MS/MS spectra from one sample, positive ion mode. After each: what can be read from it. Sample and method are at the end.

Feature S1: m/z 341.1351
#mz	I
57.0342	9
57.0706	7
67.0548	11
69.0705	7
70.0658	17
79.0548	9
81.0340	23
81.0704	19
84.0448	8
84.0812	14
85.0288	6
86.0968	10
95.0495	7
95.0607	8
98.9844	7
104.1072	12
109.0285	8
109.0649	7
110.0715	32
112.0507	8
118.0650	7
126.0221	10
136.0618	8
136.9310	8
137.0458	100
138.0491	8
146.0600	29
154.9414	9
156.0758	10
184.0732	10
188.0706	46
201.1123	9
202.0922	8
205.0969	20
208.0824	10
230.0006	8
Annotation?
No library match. Ranked ion formulas (unconfirmed): C16H17N6O3+ (89% of fragment height). Fragments with one fitting formula: 118.0650 C8H8N+, 112.0507 C4H6N3O+, 110.0715 C5H8N3+, 104.1072 C5H14NO+, 95.0607 C5H7N2+, 95.0495 C6H7O+, 86.0968 C5H12N+, 85.0288 C4H5O2+, 84.0812 C5H10N+, 84.0448 C4H6NO+, 81.0704 C6H9+, 81.0340 C5H5O+, 79.0548 C6H7+, 70.0658 C4H8N+, 69.0705 C5H9+, 67.0548 C5H7+, 57.0706 C4H9+, 57.0342 C3H5O+. Often a marker: 110.0715 (histidine immonium), 70.0658 (proline immonium); isomers are possible. It comes off at 41 s.

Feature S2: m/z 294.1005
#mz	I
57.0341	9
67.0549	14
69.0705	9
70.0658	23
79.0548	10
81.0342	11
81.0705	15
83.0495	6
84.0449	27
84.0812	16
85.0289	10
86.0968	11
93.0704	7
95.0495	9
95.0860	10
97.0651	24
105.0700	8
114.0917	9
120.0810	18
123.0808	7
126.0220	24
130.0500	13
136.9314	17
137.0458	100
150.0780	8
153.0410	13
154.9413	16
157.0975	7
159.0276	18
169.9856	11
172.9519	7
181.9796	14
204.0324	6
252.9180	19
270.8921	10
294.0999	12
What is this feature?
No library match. No formula scored well. Fragments with one fitting formula: 130.0500 C5H8NO3+, 123.0808 C8H11O+, 120.0810 C8H10N+, 114.0917 C6H12NO+, 105.0700 C8H9+, 97.0651 C6H9O+, 95.0860 C7H11+, 95.0495 C6H7O+, 93.0704 C7H9+, 86.0968 C5H12N+, 85.0289 C4H5O2+, 84.0812 C5H10N+, 84.0449 C4H6NO+, 83.0495 C5H7O+, 81.0705 C6H9+, 81.0342 C5H5O+, 79.0548 C6H7+, 70.0658 C4H8N+, 69.0705 C5H9+, 67.0549 C5H7+, 57.0341 C3H5O+. Often a marker: 120.0810 (phenylalanine immonium), 84.0812 (lysine or pipecolate immonium), 84.0449 (glutamate or glutamine fragment); isomers are possible. It comes off at 41 s.

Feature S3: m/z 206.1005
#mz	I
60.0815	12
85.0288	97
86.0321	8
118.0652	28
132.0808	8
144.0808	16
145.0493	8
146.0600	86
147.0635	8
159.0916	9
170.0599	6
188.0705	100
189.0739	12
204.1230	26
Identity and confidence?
Likely Tryptophan, NC(Cc1c[nH]c2ccccc12)C(=O)O (C11H12N2O2, [M+H]+). What was isolated is the M+1 isotope of that ion. It comes off at 38 s.

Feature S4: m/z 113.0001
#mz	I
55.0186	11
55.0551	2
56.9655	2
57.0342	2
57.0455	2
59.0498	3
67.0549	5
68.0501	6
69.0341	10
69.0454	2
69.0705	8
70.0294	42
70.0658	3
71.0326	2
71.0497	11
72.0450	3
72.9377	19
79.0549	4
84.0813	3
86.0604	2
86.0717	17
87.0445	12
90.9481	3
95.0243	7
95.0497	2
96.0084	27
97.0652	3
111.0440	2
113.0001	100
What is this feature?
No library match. No formula scored well. It comes off at 43 s.

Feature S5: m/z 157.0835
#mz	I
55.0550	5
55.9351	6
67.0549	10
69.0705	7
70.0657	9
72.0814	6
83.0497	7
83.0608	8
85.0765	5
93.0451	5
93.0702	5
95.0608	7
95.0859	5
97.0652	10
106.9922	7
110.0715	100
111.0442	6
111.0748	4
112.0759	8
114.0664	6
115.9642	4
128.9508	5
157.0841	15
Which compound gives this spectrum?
Best ion formula, uncertain: C6H14NaO3+. This spectrum alone may not be enough to confirm it. It comes off at 37 s.
Annotated peaks: 55.0550: C4H7+ (loss of C2H7NaO3); 67.0549: C5H7+ (loss of CH7NaO3); 69.0705: C5H9+ (loss of CH5NaO3); 83.0497: C5H7O+ (loss of CH7NaO2); 97.0652: C6H9O+ (loss of H5NaO2); 157.0841: precursor

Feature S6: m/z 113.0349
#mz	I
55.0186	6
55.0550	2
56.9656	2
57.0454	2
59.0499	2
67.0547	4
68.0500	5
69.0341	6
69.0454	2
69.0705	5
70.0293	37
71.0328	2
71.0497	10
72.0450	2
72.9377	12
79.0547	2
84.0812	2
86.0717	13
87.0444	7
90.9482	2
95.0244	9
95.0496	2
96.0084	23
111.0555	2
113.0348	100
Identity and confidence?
Likely Uracil, O=c1cc[nH]c(=O)[nH]1 (C4H4N2O2, [M+H]+). Class: Diazines. It comes off at 36 s.
Possible structures for C4H4N2O2 [M+H]+ (probability): 0.77 Uracil, O=c1cc[nH]c(=O)[nH]1; 0.23 something else
Annotated peaks: 55.0186: C3H3O+ (loss of CH2N2O); 57.0454: C2H5N2+ (loss of C2O2); 69.0454: C3H5N2+ (loss of CO2); 70.0293: C3H4NO+ (loss of HNCO); 95.0244: C4H3N2O+ (loss of H2O); 96.0084: C4H2NO2+ (loss of NH3); 113.0348: precursor

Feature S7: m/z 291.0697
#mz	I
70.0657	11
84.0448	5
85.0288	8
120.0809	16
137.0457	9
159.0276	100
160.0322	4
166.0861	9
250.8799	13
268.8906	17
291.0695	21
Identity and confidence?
Likely Inosine, O=c1nc[nH]c2c1ncn2C1OC(CO)C(O)C1O (C10H12N4O5, [M+Na]+). It comes off at 38 s.
Possible structures for C10H12N4O5 [M+Na]+ (probability): 0.80 Inosine, O=c1nc[nH]c2c1ncn2C1OC(CO)C(O)C1O; 0.20 something else
Annotated peaks: 70.0657: C4H8N+; 84.0448: C4H6NO+; 85.0288: C4H5O2+; 120.0809: C8H10N+ (loss of C2H2N3NaO5); 159.0276: C5H4N4NaO+ (loss of C5H8O4); 166.0861: C9H12NO2+ (loss of CN3NaO3); 291.0695: precursor

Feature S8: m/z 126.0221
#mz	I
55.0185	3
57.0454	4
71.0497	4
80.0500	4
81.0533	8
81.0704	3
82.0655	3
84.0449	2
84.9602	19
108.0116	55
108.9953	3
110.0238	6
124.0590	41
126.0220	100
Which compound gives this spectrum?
[M+H]+ of C2H7NO3S: Taurine, NCCS(=O)(=O)O. It comes off at 41 s.

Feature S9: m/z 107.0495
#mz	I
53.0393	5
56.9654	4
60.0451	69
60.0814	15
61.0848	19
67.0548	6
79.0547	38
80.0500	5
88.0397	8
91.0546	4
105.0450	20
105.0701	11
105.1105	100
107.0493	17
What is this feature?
Composition C7H7O+; not identified further. May be an in-source fragment. Some main peaks are unassigned, so the spectrum may be mixed. It comes off at 39 s.

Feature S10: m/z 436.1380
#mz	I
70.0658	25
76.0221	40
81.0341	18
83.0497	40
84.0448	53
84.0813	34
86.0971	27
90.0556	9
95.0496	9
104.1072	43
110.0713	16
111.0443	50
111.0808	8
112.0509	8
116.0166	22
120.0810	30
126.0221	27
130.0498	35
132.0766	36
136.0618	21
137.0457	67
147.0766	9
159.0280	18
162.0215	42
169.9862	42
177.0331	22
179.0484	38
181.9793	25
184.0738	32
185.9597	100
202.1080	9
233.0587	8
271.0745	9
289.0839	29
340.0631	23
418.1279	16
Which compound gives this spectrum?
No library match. Ranked ion formulas (unconfirmed): C19H23ClN5O5+ (95% of fragment height). Losses from the precursor: H2O to 418.1279. Fragments with one fitting formula: 147.0766 C5H11N2O3+, 130.0498 C5H8NO3+, 120.0810 C8H10N+, 112.0509 C4H6N3O+, 111.0808 C7H11O+, 111.0443 C6H7O2+, 110.0713 C5H8N3+, 104.1072 C5H14NO+, 95.0496 C6H7O+, 90.0556 C3H8NO2+, 86.0971 C5H12N+, 84.0813 C5H10N+, 84.0448 C4H6NO+, 83.0497 C5H7O+, 81.0341 C5H5O+, 70.0658 C4H8N+. Often a marker: 120.0810 (phenylalanine immonium), 110.0713 (histidine immonium), 104.1072 (choline); isomers are possible. It comes off at 37 s.

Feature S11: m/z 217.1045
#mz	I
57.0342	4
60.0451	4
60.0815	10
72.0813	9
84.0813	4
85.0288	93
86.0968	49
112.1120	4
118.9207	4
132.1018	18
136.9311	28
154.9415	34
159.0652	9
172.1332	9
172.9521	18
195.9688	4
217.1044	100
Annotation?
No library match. No formula scored well. Fragments with one fitting formula: 86.0968 C5H12N+, 72.0813 C4H10N+. Often a marker: 86.0968 (leucine or isoleucine immonium); isomers are possible. It comes off at 40 s.

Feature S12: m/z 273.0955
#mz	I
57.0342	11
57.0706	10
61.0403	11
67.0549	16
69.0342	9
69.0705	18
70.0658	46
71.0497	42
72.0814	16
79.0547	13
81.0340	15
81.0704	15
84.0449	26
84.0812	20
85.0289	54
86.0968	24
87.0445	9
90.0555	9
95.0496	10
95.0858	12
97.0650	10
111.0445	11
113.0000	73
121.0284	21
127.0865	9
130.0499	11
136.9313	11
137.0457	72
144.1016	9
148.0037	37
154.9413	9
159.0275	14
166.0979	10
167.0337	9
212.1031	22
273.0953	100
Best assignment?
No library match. No formula scored well. Losses from the precursor: C6H10O5 to 111.0445, C6H8O6 to 97.0650. Fragments with one fitting formula: 166.0979 C8H12N3O+, 130.0499 C5H8NO3+, 111.0445 C6H7O2+, 97.0650 C6H9O+, 95.0858 C7H11+, 95.0496 C6H7O+, 90.0555 C3H8NO2+, 87.0445 C4H7O2+, 86.0968 C5H12N+, 85.0289 C4H5O2+, 84.0812 C5H10N+, 84.0449 C4H6NO+, 81.0704 C6H9+, 81.0340 C5H5O+, 79.0547 C6H7+, 72.0814 C4H10N+, 71.0497 C4H7O+, 70.0658 C4H8N+, 69.0705 C5H9+, 69.0342 C4H5O+, 67.0549 C5H7+, 57.0706 C4H9+, 57.0342 C3H5O+. Often a marker: 86.0968 (leucine or isoleucine immonium), 84.0812 (lysine or pipecolate immonium), 84.0449 (glutamate or glutamine fragment); isomers are possible. It comes off at 38 s.

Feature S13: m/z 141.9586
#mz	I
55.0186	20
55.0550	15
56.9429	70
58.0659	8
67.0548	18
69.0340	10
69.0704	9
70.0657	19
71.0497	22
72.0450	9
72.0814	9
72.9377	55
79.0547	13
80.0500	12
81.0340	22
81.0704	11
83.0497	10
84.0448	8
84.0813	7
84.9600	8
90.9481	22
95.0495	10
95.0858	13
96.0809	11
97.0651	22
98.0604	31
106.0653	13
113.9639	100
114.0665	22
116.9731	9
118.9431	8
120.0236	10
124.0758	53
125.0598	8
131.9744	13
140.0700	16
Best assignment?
Likely iron adduct ion: FeC3H4NO2+. A better scan would help confirm this. It comes off at 37 s.

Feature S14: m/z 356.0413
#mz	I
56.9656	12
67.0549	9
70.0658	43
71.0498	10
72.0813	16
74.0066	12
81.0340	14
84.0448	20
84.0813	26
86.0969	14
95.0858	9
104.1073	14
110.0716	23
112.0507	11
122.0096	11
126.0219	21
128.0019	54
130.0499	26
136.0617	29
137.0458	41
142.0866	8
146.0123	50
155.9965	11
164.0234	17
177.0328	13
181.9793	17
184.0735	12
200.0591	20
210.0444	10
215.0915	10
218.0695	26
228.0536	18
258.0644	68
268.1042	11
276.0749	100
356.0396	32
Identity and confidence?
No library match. No formula scored well. Losses from the precursor: H3PO4 to 258.0644. Fragments with one fitting formula: 142.0866 C7H12NO2+, 130.0499 C5H8NO3+, 112.0507 C4H6N3O+, 110.0716 C5H8N3+, 104.1073 C5H14NO+, 95.0858 C7H11+, 86.0969 C5H12N+, 84.0813 C5H10N+, 84.0448 C4H6NO+, 81.0340 C5H5O+, 72.0813 C4H10N+, 71.0498 C4H7O+, 70.0658 C4H8N+, 67.0549 C5H7+. Often a marker: 110.0716 (histidine immonium), 84.0813 (lysine or pipecolate immonium), 84.0448 (glutamate or glutamine fragment); isomers are possible. It comes off at 38 s.

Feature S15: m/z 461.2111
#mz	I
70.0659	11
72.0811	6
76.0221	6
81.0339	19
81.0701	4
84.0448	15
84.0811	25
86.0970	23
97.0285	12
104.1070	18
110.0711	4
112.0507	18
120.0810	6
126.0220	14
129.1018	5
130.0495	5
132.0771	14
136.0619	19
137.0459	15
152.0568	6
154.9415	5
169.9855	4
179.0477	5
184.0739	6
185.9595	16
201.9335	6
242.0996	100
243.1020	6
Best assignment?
Best ion formula, uncertain: C18H34N2NaO10+. This ion alone may not settle the call. It comes off at 36 s.
Annotated peaks: 70.0659: C4H8N+; 72.0811: C4H10N+; 81.0339: C5H5O+; 81.0701: C6H9+; 84.0448: C4H6NO+; 84.0811: C5H10N+; 86.0970: C5H12N+; 97.0285: C5H5O2+; 104.1070: C5H14NO+; 120.0810: C8H10N+; 129.1018: C6H13N2O+; 130.0495: C5H8NO3+; 152.0568: C4H10NO5+; 242.0996: C9H17NNaO5+

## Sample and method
Sample origin: Mus musculus
Mass spectrometer: Q Exactive
Sample metadata: extract: dichloromethane-methanol (3:1); material: heart slices; method: C8 column, positive mode, Q Exactive
Dataset: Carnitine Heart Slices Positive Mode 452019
